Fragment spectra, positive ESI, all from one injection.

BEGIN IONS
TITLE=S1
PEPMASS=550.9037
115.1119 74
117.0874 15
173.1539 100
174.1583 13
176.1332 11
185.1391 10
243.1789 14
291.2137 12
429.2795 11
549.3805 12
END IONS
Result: Unknown. It comes off at 488 s.

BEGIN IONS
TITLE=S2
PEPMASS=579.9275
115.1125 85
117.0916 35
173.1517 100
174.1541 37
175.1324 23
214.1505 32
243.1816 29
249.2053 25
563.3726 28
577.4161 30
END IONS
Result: Fragments with one fitting formula: 117.0916 C6H13O2+, 115.1125 C7H15O+. It comes off at 495 s.

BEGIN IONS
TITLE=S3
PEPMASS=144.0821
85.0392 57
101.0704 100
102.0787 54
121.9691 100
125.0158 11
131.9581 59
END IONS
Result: Unknown. It comes off at 518 s.

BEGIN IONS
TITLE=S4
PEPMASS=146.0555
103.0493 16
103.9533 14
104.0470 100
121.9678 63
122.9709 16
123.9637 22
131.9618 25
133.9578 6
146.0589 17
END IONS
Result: Ion formula probably C4H8N3O3+. It comes off at 543 s.

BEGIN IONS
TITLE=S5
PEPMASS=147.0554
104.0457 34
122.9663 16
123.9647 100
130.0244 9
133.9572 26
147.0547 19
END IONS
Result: Ion formula probably C8H7N2O+. Some main peaks are unassigned, so the spectrum may be mixed. It comes off at 560 s.

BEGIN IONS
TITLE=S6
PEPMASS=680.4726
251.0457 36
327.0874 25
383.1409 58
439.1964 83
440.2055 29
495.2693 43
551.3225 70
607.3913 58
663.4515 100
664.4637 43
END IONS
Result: Composition C42H67NO4P+; not identified further. It comes off at 590 s.

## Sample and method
Species: Homo sapiens
Acquired on: maXis
Preparation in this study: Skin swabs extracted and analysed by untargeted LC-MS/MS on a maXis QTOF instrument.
Material: skin swab
Clinical group: psoriasis
Project: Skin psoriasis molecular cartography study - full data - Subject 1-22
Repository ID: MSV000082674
